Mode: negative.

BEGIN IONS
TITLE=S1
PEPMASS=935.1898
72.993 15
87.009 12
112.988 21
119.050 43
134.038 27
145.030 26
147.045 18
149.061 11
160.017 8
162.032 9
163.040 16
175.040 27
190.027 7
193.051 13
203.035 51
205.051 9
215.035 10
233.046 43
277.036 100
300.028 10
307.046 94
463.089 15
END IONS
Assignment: By mass alone: 87.009 C3H3O3-, 72.993 C2HO3-. Collision energy 27.5.
